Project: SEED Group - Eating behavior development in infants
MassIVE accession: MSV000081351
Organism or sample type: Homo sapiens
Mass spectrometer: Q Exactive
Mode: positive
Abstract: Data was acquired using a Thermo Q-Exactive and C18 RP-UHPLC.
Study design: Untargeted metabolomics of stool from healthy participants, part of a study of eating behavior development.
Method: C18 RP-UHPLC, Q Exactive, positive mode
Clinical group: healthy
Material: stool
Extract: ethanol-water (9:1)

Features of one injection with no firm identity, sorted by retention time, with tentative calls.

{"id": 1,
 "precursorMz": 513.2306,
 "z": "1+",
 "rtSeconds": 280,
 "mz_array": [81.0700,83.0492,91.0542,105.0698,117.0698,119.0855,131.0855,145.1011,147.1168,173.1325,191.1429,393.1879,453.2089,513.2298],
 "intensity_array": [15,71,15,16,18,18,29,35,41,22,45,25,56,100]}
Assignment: Likely formula C23H38O11 ([M+Na]+, ion C23H38NaO11+). Another ion of the same compound would help confirm this. Confidence 0.79.
Peaks: 81.0700 = C6H9+; 83.0492 = C5H7O+; 91.0542 = C7H7+; 105.0698 = C8H9+; 117.0698 = C9H9+; 119.0855 = C9H11+; 131.0855 = C10H11+; 145.1011 = C11H13+; 147.1168 = C11H15+; 173.1325 = C13H17+; 191.1429 = C13H19O+; 393.1879 = C19H30NaO7+ (C4H8O4 lost); 453.2089 = C21H34NaO9+ (C2H4O2 lost); 513.2298 = C23H38NaO11+ (precursor)

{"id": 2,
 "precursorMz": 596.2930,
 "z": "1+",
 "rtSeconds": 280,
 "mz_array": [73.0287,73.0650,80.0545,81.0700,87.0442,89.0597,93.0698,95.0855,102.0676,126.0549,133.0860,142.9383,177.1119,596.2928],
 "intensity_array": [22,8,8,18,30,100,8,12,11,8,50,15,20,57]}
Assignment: Ranked ion formulas (unconfirmed): C26H46NO14+ (91% of fragment height). The first would be C26H45NO14 as [M+H]+. Assuming C26H46NO14+: fragments: 177.1119 C8H17O4+, 126.0549 C6H8NO2+, 95.0855 C7H11+, 93.0698 C7H9+, 89.0597 C4H9O2+, 87.0442 C4H7O2+, 81.0700 C6H9+, 73.0650 C4H9O+, 73.0287 C3H5O2+.

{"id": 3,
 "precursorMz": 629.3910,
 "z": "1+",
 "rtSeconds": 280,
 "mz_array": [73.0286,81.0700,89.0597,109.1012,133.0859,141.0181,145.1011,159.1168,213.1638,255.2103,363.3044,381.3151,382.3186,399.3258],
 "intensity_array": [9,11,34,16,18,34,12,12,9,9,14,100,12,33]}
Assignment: Likely formula C33H56O11 ([M+H]+, ion C33H57O11+). Class: Steroids and steroid derivatives. Confidence 0.99.
Peaks: 73.0286 = C3H5O2+; 81.0700 = C6H9+; 89.0597 = C4H9O2+; 109.1012 = C8H13+; 141.0181 = C6H5O4+; 145.1011 = C11H13+; 159.1168 = C12H15+; 213.1638 = C16H21+; 255.2103 = C19H27+; 399.3258 = C27H43O2+

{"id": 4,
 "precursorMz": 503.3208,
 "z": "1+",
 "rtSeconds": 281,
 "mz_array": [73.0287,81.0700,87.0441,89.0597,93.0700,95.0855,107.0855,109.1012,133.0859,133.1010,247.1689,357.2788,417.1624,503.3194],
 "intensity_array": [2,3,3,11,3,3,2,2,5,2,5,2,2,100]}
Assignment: Ranked ion formulas (unconfirmed): C26H47O9+ (92% of fragment height). The first would be C26H46O9 as [M+H]+. Assuming C26H47O9+: fragment formulas: 357.2788 C24H37O2+, 247.1689 C16H23O2+, 109.1012 C8H13+, 107.0855 C8H11+, 95.0855 C7H11+, 93.0700 C7H9+, 89.0597 C4H9O2+, 87.0441 C4H7O2+, 81.0700 C6H9+, 73.0287 C3H5O2+.

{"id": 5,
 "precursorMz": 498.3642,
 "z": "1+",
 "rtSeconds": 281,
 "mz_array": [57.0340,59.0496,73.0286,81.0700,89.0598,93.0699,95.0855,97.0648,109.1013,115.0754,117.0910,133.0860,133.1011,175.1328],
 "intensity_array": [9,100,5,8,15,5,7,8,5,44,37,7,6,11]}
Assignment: Likely formula C24H48O9 ([M+NH4]+, ion C24H52NO9+). Confidence 0.80.
Peaks: 57.0340 = C3H5O+; 59.0496 = C3H7O+; 73.0286 = C3H5O2+; 81.0700 = C6H9+; 89.0598 = C4H9O2+; 93.0699 = C7H9+; 95.0855 = C7H11+; 97.0648 = C6H9O+; 109.1013 = C8H13+; 115.0754 = C6H11O2+; 117.0910 = C6H13O2+; 175.1328 = C9H19O3+

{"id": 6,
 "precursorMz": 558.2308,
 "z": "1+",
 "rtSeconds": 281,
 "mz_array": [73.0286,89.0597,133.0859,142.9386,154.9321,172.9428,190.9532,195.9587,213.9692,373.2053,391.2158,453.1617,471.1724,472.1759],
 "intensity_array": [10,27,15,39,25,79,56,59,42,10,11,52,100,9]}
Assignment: By mass alone: 89.0597 C4H9O2+, 73.0286 C3H5O2+.

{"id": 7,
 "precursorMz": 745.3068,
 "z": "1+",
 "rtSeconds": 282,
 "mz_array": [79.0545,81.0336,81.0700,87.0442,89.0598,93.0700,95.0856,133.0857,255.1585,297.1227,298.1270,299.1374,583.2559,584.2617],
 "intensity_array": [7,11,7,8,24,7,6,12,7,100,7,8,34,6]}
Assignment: Best ion formula, uncertain: C39H45N4O11+. Confidence 0.56.
Peaks: 79.0545 = C6H7+; 81.0336 = C5H5O+; 81.0700 = C6H9+; 87.0442 = C4H7O2+; 93.0700 = C7H9+; 95.0856 = C7H11+; 255.1585 = C14H23O4+; 297.1227 = C17H17N2O3+; 583.2559 = C33H35N4O6+ (C6H10O5 lost)

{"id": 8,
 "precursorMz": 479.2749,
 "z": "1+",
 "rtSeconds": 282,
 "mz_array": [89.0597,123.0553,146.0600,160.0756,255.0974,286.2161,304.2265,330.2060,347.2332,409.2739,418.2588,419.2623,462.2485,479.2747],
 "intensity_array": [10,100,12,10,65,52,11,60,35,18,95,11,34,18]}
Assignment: Best ion formula, uncertain: C25H39N2O7+. Confidence 0.88.
Peaks: 123.0553 = C6H7N2O+; 146.0600 = C9H8NO+; 160.0756 = C10H10NO+; 255.0974 = C11H15N2O5+; 286.2161 = C19H28NO+ (C6H11NO6 lost); 304.2265 = C19H30NO2+ (C6H9NO5 lost); 330.2060 = C20H28NO3+ (C5H11NO4 lost); 347.2332 = C20H31N2O3+ (C5H8O4 lost); 418.2588 = C24H36NO5+ (CH3NO2 lost); 462.2485 = C25H36NO7+ (NH3 lost); 479.2747 = C25H39N2O7+ (precursor)

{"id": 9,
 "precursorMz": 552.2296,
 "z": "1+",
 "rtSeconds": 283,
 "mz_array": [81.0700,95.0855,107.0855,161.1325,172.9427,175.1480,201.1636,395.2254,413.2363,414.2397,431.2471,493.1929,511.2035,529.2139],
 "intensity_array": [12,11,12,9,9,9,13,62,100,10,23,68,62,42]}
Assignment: By mass alone: 161.1325 C12H17+, 107.0855 C8H11+, 95.0855 C7H11+, 81.0700 C6H9+. Ranked ion formulas (unconfirmed): C20H40N3NaO11P+ (86% of fragment height).

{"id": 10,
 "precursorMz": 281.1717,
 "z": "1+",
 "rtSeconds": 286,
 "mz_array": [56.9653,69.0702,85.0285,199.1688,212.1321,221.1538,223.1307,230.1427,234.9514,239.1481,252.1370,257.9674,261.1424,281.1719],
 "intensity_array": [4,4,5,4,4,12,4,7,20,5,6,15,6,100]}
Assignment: Best ion formula, uncertain: C14H26NaO4+. A better scan would help confirm this.

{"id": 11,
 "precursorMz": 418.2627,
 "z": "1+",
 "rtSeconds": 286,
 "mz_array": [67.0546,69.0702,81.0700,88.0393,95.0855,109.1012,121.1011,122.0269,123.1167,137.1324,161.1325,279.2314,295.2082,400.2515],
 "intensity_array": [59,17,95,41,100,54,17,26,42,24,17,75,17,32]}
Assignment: Likely formula C21H39NO5S ([M+H]+, ion C21H40NO5S+). Confidence 0.89.
Peaks: 67.0546 = C5H7+; 69.0702 = C5H9+; 81.0700 = C6H9+; 88.0393 = C3H6NO2+; 95.0855 = C7H11+; 109.1012 = C8H13+; 121.1011 = C9H13+; 122.0269 = C3H8NO2S+; 123.1167 = C9H15+; 137.1324 = C10H17+; 161.1325 = C12H17+; 279.2314 = C18H31O2+ (C3H9NO3S lost); 295.2082 = C18H31OS+ (C3H9NO4 lost); 400.2515 = C21H38NO4S+ (H2O lost)
Structure candidates for C21H39NO5S [M+H]+, most likely first: CCCCCC(O)C(CC=CCCCCCCCC(=O)O)SCC(N)C(=O)O (in silico): 12%; something else: 88%

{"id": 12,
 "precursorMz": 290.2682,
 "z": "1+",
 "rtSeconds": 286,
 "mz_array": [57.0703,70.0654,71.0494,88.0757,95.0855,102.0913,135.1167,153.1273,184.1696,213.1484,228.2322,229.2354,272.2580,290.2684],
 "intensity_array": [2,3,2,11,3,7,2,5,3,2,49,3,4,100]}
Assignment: [M+H]+ of C16H35NO3; probably 2-[decyl-[2-(2-hydroxyethoxy)ethyl]amino]ethanol, CCCCCCCCCCN(CCO)CCOCCO or a near isomer. Class: Organonitrogen compounds. Confidence 0.73.
Peaks: 70.0654 = C4H8N+; 88.0757 = C4H10NO+; 95.0855 = C7H11+ (C9H25NO3 lost); 102.0913 = C5H12NO+ (C11H24O2 lost); 153.1273 = C10H17O+ (C6H19NO2 lost); 228.2322 = C14H30NO+ (C2H6O2 lost); 272.2580 = C16H34NO2+ (H2O lost); 290.2684 = C16H36NO3+ (precursor)
Structure candidates for C16H35NO3 [M+H]+, most likely first: 2-[decyl-[2-(2-hydroxyethoxy)ethyl]amino]ethanol, CCCCCCCCCCN(CCO)CCOCCO: 73%; something else: 27%

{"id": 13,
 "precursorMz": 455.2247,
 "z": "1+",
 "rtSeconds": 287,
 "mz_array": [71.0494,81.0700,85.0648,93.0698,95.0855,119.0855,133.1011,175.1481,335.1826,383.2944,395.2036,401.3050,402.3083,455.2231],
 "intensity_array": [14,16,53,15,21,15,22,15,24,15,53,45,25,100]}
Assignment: Likely formula C21H36O9 ([M+Na]+, ion C21H36NaO9+). Confidence 0.77.
Peaks: 71.0494 = C4H7O+; 81.0700 = C6H9+; 85.0648 = C5H9O+; 93.0698 = C7H9+; 95.0855 = C7H11+; 119.0855 = C9H11+; 175.1481 = C13H19+; 335.1826 = C17H28NaO5+ (C4H8O4 lost); 395.2036 = C19H32NaO7+ (C2H4O2 lost); 455.2231 = C21H36NaO9+ (precursor)

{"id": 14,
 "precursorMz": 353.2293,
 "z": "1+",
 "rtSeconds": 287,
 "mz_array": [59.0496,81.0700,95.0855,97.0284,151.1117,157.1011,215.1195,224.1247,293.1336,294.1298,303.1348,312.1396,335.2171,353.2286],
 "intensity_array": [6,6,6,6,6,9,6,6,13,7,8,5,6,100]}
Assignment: Best ion formula, uncertain: C18H34NaO5+. A better scan would help confirm this.

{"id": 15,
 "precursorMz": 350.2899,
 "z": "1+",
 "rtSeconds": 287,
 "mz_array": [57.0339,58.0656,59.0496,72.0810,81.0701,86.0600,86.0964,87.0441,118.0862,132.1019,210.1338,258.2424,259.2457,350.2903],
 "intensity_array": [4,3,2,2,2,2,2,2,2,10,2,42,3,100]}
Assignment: Likely formula C18H40NO5 ([M]+, ion C18H40NO5+). Confidence 0.86.
Peaks: 57.0339 = C3H5O+; 58.0656 = C3H8N+; 72.0810 = C4H10N+; 86.0600 = C4H8NO+; 86.0964 = C5H12N+; 87.0441 = C4H7O2+; 118.0862 = C5H12NO2+; 132.1019 = C6H14NO2+; 210.1338 = C8H20NO5+ (C10H20 lost); 258.2424 = C15H32NO2+ (C3H8O3 lost); 350.2903 = C18H40NO5+ (precursor)
Structure candidates for C18H40NO5 [M]+, most likely first: CCCCCCCCCC[N+](CCO)(CC(O)CO)CC(O)CO (in silico): 18%; something else: 82%

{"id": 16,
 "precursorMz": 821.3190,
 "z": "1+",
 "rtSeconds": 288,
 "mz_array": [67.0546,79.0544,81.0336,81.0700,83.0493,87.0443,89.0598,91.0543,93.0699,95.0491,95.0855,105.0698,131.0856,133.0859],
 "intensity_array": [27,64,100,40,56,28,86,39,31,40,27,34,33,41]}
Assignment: Likely formula C38H54O18 ([M+Na]+, ion C38H54NaO18+). Another ion of the same compound would help confirm this. Confidence 0.70.
Peaks: 67.0546 = C5H7+; 79.0544 = C6H7+; 81.0336 = C5H5O+; 81.0700 = C6H9+; 83.0493 = C5H7O+; 87.0443 = C4H7O2+; 89.0598 = C4H9O2+; 91.0543 = C7H7+; 93.0699 = C7H9+; 95.0491 = C6H7O+; 95.0855 = C7H11+; 105.0698 = C8H9+; 131.0856 = C10H11+

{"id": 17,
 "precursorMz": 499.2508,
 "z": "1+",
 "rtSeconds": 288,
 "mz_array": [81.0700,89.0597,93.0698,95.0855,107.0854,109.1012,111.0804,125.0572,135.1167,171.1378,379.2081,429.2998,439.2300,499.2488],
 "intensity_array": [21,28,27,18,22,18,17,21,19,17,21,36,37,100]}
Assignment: Best ion formula, uncertain: C23H40NaO10+. Confidence 0.59.
Peaks: 81.0700 = C6H9+; 89.0597 = C4H9O2+; 93.0698 = C7H9+; 95.0855 = C7H11+; 107.0854 = C8H11+; 109.1012 = C8H13+; 111.0804 = C7H11O+; 125.0572 = C5H10NaO2+; 135.1167 = C10H15+; 171.1378 = C10H19O2+; 379.2081 = C19H32NaO6+ (C4H8O4 lost); 439.2300 = C21H36NaO8+ (C2H4O2 lost); 499.2488 = C23H40NaO10+ (precursor)

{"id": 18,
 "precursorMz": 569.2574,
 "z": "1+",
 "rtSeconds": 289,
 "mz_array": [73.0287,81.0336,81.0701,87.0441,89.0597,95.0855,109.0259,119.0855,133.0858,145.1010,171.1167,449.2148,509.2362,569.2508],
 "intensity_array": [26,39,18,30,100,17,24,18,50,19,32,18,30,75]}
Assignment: Losses from the precursor: C2H4O2 to 509.2362. By mass alone: 171.1167 C13H15+, 145.1010 C11H13+, 119.0855 C9H11+, 95.0855 C7H11+, 89.0597 C4H9O2+, 87.0441 C4H7O2+, 81.0701 C6H9+, 81.0336 C5H5O+, 73.0287 C3H5O2+.

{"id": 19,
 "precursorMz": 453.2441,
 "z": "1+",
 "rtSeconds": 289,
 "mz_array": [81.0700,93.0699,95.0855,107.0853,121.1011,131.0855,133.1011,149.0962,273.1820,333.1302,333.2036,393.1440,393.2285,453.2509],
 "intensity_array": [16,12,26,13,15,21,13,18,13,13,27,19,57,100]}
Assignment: Losses from the precursor: C6H12O6 to 273.1820. By mass alone: 149.0962 C10H13O+, 131.0855 C10H11+, 121.1011 C9H13+, 107.0853 C8H11+, 95.0855 C7H11+, 93.0699 C7H9+, 81.0700 C6H9+. Ranked ion formulas (unconfirmed): C22H38NaO8+ (86% of fragment height).

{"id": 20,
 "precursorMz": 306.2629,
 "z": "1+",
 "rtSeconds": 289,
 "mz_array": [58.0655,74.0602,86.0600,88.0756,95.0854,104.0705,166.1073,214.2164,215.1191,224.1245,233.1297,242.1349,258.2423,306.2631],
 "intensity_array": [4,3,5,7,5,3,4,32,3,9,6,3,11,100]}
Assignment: Best ion formula, uncertain: C16H36NO4+. A better scan would help confirm this. Confidence 0.84.
Peaks: 58.0655 = C3H8N+; 74.0602 = C3H8NO+; 86.0600 = C4H8NO+; 88.0756 = C4H10NO+; 95.0854 = C7H11+; 104.0705 = C4H10NO2+; 166.1073 = C6H16NO4+ (C10H20 lost); 214.2164 = C13H28NO+ (C3H8O3 lost); 258.2423 = C15H32NO2+ (CH4O2 lost); 306.2631 = C16H36NO4+ (precursor)
Structure candidates for C16H35NO4 [M+H]+, most likely first: 3-[decyl(2,3-dihydroxypropyl)amino]propane-1,2-diol, CCCCCCCCCCN(CC(O)CO)CC(O)CO: 6%; CCCCCCCCCC[N+]([O-])(CCO)CCOCCO (in silico): 4%; something else: 90%

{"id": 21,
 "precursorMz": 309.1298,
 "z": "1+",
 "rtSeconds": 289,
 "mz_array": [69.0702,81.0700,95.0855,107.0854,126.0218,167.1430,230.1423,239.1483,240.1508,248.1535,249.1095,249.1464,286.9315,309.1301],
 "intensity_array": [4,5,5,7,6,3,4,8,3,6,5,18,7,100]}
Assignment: Best ion formula, uncertain: C14H22NaO6+. A better scan would help confirm this. Confidence 0.68.
Peaks: 69.0702 = C5H9+; 81.0700 = C6H9+; 95.0855 = C7H11+; 107.0854 = C8H11+; 167.1430 = C11H19O+ (C3H3NaO5 lost); 249.1095 = C12H18NaO4+ (C2H4O2 lost); 309.1301 = C14H22NaO6+ (precursor)

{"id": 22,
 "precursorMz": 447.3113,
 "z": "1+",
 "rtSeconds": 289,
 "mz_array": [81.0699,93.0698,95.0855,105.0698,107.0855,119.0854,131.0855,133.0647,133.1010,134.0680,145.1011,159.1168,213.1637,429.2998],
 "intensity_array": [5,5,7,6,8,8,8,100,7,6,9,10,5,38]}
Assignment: Best ion formula, uncertain: C27H43O5+. Confidence 0.74.
Peaks: 81.0699 = C6H9+; 93.0698 = C7H9+; 95.0855 = C7H11+; 105.0698 = C8H9+; 107.0855 = C8H11+; 119.0854 = C9H11+; 131.0855 = C10H11+; 133.0647 = C9H9O+; 145.1011 = C11H13+; 159.1168 = C12H15+; 213.1637 = C16H21+; 429.2998 = C27H41O4+ (H2O lost)

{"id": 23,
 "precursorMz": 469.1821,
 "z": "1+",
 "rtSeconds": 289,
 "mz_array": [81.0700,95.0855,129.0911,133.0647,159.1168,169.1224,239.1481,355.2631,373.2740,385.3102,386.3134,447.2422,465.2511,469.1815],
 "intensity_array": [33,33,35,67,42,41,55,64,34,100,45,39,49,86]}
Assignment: Likely formula C24H30O8 ([M+Na]+, ion C24H30NaO8+). A better scan would help confirm this. Confidence 0.71.
Peaks: 81.0700 = C6H9+; 95.0855 = C7H11+; 129.0911 = C7H13O2+; 133.0647 = C9H9O+; 159.1168 = C12H15+; 169.1224 = C10H17O2+; 239.1481 = C10H23O6+; 469.1815 = C24H30NaO8+ (precursor)

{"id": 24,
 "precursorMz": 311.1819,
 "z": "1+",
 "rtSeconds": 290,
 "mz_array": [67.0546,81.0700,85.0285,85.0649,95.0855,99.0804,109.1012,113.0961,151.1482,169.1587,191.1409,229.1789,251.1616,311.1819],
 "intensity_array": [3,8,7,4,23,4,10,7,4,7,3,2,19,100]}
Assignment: Likely formula C15H28O5 ([M+Na]+, ion C15H28NaO5+). A better scan would help confirm this. Confidence 0.76.
Peaks: 67.0546 = C5H7+; 81.0700 = C6H9+; 85.0285 = C4H5O2+; 85.0649 = C5H9O+; 95.0855 = C7H11+; 99.0804 = C6H11O+; 109.1012 = C8H13+; 113.0961 = C7H13O+ (C8H15NaO4 lost); 151.1482 = C11H19+ (C4H9NaO5 lost); 169.1587 = C11H21O+ (C4H7NaO4 lost); 191.1409 = C11H20NaO+ (C4H8O4 lost); 229.1789 = C13H25O3+ (C2H3NaO2 lost); 251.1616 = C13H24NaO3+ (C2H4O2 lost); 311.1819 = C15H28NaO5+ (precursor)

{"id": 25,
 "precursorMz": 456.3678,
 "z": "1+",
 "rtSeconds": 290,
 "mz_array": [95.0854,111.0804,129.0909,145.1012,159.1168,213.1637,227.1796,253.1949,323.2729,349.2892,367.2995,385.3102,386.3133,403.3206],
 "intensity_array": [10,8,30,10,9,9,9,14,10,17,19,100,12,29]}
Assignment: Tentatively CC(O)C(O)CCC(C)C1CCC2C3C(O)CC4CC(O)CCC4(C)C3CC(O)C12C or a related isomer (C26H46O5, [M+NH4]+). Class: Steroids and steroid derivatives. Confidence 0.52.
Peaks: 95.0854 = C7H11+; 111.0804 = C7H11O+; 129.0909 = C7H13O2+; 145.1012 = C11H13+; 159.1168 = C12H15+; 213.1637 = C16H21+; 227.1796 = C17H23+; 323.2729 = C24H35+ (C2H15NO5 lost); 367.2995 = C26H39O+ (H11NO4 lost); 385.3102 = C26H41O2+ (H9NO3 lost); 403.3206 = C26H43O3+ (2 H2O + NH3 lost)
Structure candidates for C26H46O5 [M+NH4]+, most likely first: CC(O)C(O)CCC(C)C1CCC2C3C(O)CC4CC(O)CCC4(C)C3CC(O)C12C: 22%; CC(CCC(O)CCO)C1CCC2C3C(O)CC4CC(O)CCC4(C)C3CC(O)C12C: 13%; something else: 65%

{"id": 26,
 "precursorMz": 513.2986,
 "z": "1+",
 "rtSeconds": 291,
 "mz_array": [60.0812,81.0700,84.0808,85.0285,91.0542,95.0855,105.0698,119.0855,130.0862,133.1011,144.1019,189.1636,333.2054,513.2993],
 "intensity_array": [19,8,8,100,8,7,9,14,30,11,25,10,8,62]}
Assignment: By mass alone: 144.1019 C7H14NO2+, 130.0862 C6H12NO2+, 119.0855 C9H11+, 105.0698 C8H9+, 95.0855 C7H11+, 91.0542 C7H7+, 85.0285 C4H5O2+, 84.0808 C5H10N+, 81.0700 C6H9+, 60.0812 C3H10N+. Ranked ion formulas (unconfirmed): C26H45N2O6S+ (100% of fragment height).

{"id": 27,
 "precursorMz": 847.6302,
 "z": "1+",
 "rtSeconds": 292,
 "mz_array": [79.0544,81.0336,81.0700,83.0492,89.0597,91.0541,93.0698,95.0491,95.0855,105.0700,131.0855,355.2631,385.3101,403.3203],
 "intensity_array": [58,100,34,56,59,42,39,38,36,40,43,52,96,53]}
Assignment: By mass alone: 131.0855 C10H11+, 105.0700 C8H9+, 95.0855 C7H11+, 95.0491 C6H7O+, 93.0698 C7H9+, 91.0541 C7H7+, 89.0597 C4H9O2+, 83.0492 C5H7O+, 81.0700 C6H9+, 81.0336 C5H5O+, 79.0544 C6H7+.

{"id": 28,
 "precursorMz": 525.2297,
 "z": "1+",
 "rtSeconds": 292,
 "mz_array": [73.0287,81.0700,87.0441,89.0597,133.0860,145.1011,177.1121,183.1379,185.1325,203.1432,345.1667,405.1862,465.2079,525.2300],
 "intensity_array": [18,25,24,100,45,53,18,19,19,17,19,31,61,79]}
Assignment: Likely formula C24H38O11 ([M+Na]+, ion C24H38NaO11+). Confidence 0.75.
Peaks: 73.0287 = C3H5O2+; 81.0700 = C6H9+; 87.0441 = C4H7O2+; 89.0597 = C4H9O2+; 145.1011 = C11H13+; 177.1121 = C8H17O4+; 183.1379 = C11H19O2+; 185.1325 = C14H17+; 203.1432 = C14H19O+; 345.1667 = C18H26NaO5+ (C6H12O6 lost); 465.2079 = C22H34NaO9+ (C2H4O2 lost); 525.2300 = C24H38NaO11+ (precursor)

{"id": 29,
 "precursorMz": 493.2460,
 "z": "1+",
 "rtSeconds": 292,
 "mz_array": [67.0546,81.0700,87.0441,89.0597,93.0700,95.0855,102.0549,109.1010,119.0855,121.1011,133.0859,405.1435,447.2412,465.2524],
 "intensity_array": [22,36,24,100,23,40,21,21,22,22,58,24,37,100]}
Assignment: Losses from the precursor: CO to 465.2524, CH2O2 to 447.2412. By mass alone: 121.1011 C9H13+, 119.0855 C9H11+, 109.1010 C8H13+, 102.0549 C4H8NO2+, 95.0855 C7H11+, 93.0700 C7H9+, 89.0597 C4H9O2+, 87.0441 C4H7O2+, 81.0700 C6H9+, 67.0546 C5H7+.
